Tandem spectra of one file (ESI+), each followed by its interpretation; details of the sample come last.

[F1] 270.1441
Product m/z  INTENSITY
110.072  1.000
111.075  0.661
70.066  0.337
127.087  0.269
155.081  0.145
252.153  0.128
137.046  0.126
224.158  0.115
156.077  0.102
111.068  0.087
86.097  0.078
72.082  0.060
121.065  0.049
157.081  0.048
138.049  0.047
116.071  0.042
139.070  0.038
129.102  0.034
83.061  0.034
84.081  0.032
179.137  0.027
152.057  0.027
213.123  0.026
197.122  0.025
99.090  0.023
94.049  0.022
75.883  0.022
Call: Tentatively Pro-Gly-Pro, O=C(NCC(=O)N1CCCC1C(=O)O)C1CCCN1 or a related isomer (C12H19N3O4, [M+H]+). Estimated probability 0.55. RT = 2.3 min.
Chance of each structure for C12H19N3O4 [M+H]+: Pro-Gly-Pro, O=C(NCC(=O)N1CCCC1C(=O)O)C1CCCN1, p=6% | Gly-Pro-Pro, NCC(=O)N1CCCC1C(=O)N1CCCC1C(=O)O, p=6% | something else, p=88%
Annotated peaks: 70.066: C4H8N+ | 72.082: C4H10N+ | 86.097: C5H12N+ | 110.072: C5H8N3+ | 116.071: C5H10NO2+ | 121.065: C8H9O+ | 127.087: C6H11N2O+ | 155.081: C7H11N2O2+ | 156.077: C6H10N3O2+

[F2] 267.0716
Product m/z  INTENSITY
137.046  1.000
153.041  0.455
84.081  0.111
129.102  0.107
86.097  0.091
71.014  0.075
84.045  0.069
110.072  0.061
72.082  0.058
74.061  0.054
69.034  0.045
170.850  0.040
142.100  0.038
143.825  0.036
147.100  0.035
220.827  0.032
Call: By mass alone: 137.046 C5H5N4O+, 110.072 C5H8N3+, 84.045 C4H6NO+, 74.061 C3H8NO+, 71.014 C3H3O2+. Formula: undetermined. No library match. RT = 2.4 min

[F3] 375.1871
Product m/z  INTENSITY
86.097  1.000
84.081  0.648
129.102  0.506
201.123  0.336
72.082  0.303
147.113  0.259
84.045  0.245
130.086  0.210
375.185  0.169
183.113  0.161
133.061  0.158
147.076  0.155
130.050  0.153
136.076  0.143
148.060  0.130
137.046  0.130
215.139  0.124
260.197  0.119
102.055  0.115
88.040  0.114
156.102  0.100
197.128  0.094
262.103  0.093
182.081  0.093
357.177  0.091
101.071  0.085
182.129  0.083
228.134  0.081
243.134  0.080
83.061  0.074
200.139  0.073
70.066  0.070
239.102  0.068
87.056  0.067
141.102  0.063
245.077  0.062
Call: Tentatively Ile-Asp-Gln, CCC(C)C(N)C(=O)NC(CC(=O)O)C(=O)NC(CCC(N)=O)C(=O)O or a related isomer (C15H26N4O7, [M+H]+). Estimated probability 0.50. RT = 2.4 min.
Annotated peaks: 70.066: C4H8N+ | 72.082: C4H10N+ | 83.061: C4H7N2+ | 84.045: C4H6NO+ | 84.081: C5H10N+ | 86.097: C5H12N+ | 87.056: C3H7N2O+ | 88.040: C3H6NO2+ | 101.071: C4H9N2O+ | 102.055: C4H8NO2+ | 129.102: C6H13N2O+ | 130.050: C5H8NO3+ | 130.086: C6H12NO2+ | 133.061: C4H9N2O3+ | 136.076: C8H10NO+ | 141.102: C7H13N2O+ | 147.076: C5H11N2O3+ | 147.113: C6H15N2O2+ | 156.102: C8H14NO2+ | 182.081: C9H12NO3+ | 182.129: C9H16N3O+ | 183.113: C9H15N2O2+ | 197.128: C10H17N2O2+ | 200.139: C9H18N3O2+ | 228.134: C10H18N3O3+ | 245.077: C9H13N2O6+ | 262.103: C9H16N3O6+ | 375.185: precursor

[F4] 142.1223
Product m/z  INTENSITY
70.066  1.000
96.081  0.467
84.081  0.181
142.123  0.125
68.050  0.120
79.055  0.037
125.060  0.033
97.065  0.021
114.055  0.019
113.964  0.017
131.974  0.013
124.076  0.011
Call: Likely inorganic or metal-containing ion. A better scan would help confirm this. Estimated probability 0.67. RT = 2.4 min

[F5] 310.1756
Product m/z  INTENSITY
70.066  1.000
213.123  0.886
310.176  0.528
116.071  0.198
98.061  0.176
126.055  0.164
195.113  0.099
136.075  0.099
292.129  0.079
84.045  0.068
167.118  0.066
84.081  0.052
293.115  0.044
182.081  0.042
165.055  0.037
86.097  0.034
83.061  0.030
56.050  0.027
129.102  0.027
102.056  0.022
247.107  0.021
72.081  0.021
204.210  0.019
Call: Tentatively Pro-Pro-Pro, O=C(O)C1CCCN1C(=O)C1CCCN1C(=O)C1CCCN1 or a related isomer (C15H23N3O4, [M+H]+). Likely class: Polypeptides. Estimated probability 0.53. RT = 2.4 min.
Chance of each structure for C15H23N3O4 [M+H]+: Pro-Pro-Pro, O=C(O)C1CCCN1C(=O)C1CCCN1C(=O)C1CCCN1, p=46% | something else, p=54%
Annotated peaks: 70.066: C4H8N+ | 84.045: C4H6NO+ | 84.081: C5H10N+ | 98.061: C5H8NO+ | 116.071: C5H10NO2+ | 126.055: C6H8NO2+ | 136.075: C8H10NO+ | 167.118: C9H15N2O+ | 182.081: C9H12NO3+ | 195.113: C10H15N2O2+ | 213.123: C10H17N2O3+ (loss of C5H7NO) | 310.176: precursor

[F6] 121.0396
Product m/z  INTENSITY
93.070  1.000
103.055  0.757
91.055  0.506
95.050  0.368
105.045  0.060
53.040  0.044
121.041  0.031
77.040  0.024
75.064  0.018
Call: By mass alone: 105.045 C6H5N2+. Formula: undetermined. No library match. RT = 2.4 min

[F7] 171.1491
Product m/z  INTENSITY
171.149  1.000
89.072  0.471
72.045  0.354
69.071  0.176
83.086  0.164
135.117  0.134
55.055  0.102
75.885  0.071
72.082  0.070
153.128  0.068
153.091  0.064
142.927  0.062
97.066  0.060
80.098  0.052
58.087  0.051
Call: [M+H]+ of C9H18N2O; best candidate, uncertain: 3-Cyclohexyl-1,1-dimethylurea, CN(C)C(=O)NC1CCCCC1. Estimated probability 0.59. RT = 2.7 min.
Chance of each structure for C9H18N2O [M+H]+: 3-Cyclohexyl-1,1-dimethylurea, CN(C)C(=O)NC1CCCCC1, p=59% | something else, p=41%
Annotated peaks: 55.055: C4H7+ | 69.071: C5H9+ | 72.045: C3H6NO+ (loss of C6H13N) | 72.082: C4H10N+ (loss of C5H9NO) | 83.086: C6H11+ (loss of C3H8N2O) | 89.072: C3H9N2O+ (loss of C6H10) | 97.066: C6H9O+ (loss of C3H10N2) | 171.149: precursor

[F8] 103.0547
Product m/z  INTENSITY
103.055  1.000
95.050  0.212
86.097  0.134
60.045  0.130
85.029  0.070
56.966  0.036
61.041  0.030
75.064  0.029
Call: Formula: undetermined. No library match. RT = 2.9 min

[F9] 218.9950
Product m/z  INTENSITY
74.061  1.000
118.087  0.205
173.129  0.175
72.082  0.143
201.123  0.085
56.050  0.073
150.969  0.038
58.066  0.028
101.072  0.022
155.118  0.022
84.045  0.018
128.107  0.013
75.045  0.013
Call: Likely inorganic or metal-containing ion. A better scan would help confirm this. Estimated probability 0.78. RT = 2.9 min

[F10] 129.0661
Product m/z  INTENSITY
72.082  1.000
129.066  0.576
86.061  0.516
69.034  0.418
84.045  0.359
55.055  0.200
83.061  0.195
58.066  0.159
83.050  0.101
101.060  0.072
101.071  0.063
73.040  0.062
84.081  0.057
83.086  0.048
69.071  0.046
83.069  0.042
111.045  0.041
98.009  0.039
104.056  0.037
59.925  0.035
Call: Ion formula C5H9N2O2+; adduct and structure open. Estimated probability 0.99. RT = 3.0 min.
Annotated peaks: 55.055: C4H7+ (loss of CH2N2O2) | 58.066: C3H8N+ (loss of C2HNO2) | 69.034: C4H5O+ (loss of CH4N2O) | 73.040: C2H5N2O+ (loss of C3H4O) | 83.061: C4H7N2+ (loss of CH2O2) | 84.045: C4H6NO+ (loss of CH3NO) | 86.061: C4H8NO+ (loss of HNCO) | 101.071: C4H9N2O+ (loss of CO) | 129.066: precursor

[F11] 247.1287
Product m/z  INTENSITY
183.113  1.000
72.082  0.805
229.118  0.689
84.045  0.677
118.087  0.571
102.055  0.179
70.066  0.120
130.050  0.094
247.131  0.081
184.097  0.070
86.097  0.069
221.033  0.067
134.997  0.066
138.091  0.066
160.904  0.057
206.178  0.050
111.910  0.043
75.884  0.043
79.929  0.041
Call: Tentatively H-glu-val-oh, CC(C)C(NC(=O)C(N)CCC(=O)O)C(=O)O or a related isomer (C10H18N2O5, [M+H]+). Likely class: Carboxylic acids and derivatives. Estimated probability 0.65. RT = 3.1 min.
Chance of each structure for C10H18N2O5 [M+H]+: H-glu-val-oh, CC(C)C(NC(=O)C(N)CCC(=O)O)C(=O)O, p=65% | gamma-glutamylvaline, CC(C)C(NC(=O)CCC(N)C(=O)O)C(=O)O, p=4% | something else, p=31%
Annotated peaks: 70.066: C4H8N+ | 72.082: C4H10N+ | 84.045: C4H6NO+ | 86.097: C5H12N+ | 102.055: C4H8NO2+ | 118.087: C5H12NO2+ | 130.050: C5H8NO3+ | 138.091: C8H12NO+ | 183.113: C9H15N2O2+ (loss of CH2O2 + H2O) | 184.097: C9H14NO3+ (loss of CH5NO2) | 229.118: C10H17N2O4+ (loss of H2O) | 247.131: precursor

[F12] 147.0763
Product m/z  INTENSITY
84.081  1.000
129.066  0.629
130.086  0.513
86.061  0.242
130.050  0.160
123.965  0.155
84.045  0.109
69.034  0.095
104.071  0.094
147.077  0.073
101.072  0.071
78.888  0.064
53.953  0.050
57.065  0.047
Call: C5H11N2O3+; most likely C5H10N2O3 as [M+H]+. No structure assigned. RT = 3.1 min

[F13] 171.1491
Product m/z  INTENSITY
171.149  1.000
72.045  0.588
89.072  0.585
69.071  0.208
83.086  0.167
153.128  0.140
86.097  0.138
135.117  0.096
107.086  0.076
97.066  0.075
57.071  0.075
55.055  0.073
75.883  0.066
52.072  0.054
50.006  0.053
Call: [M+H]+ of C9H18N2O; best candidate, uncertain: 3-Cyclohexyl-1,1-dimethylurea, CN(C)C(=O)NC1CCCCC1. Estimated probability 0.59. RT = 3.4 min.
Chance of each structure for C9H18N2O [M+H]+: 3-Cyclohexyl-1,1-dimethylurea, CN(C)C(=O)NC1CCCCC1, p=59% | something else, p=41%
Annotated peaks: 55.055: C4H7+ | 57.071: C4H9+ | 69.071: C5H9+ | 72.045: C3H6NO+ (loss of C6H13N) | 83.086: C6H11+ (loss of C3H8N2O) | 86.097: C5H12N+ (loss of C4H7NO) | 89.072: C3H9N2O+ (loss of C6H10) | 97.066: C6H9O+ (loss of C3H10N2) | 107.086: C8H11+ (loss of CH8N2O) | 171.149: precursor

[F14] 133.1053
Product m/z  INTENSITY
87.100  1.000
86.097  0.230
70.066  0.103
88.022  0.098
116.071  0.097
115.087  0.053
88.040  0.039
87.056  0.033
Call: Precursor loses CH2O2 to 87.100. Formula: undetermined. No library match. RT = 3.5 min

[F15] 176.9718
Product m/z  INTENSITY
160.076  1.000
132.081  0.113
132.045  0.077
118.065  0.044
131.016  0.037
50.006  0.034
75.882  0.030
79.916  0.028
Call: Formula: undetermined. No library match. RT = 4.0 min

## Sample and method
MS platform: Q Exactive
Study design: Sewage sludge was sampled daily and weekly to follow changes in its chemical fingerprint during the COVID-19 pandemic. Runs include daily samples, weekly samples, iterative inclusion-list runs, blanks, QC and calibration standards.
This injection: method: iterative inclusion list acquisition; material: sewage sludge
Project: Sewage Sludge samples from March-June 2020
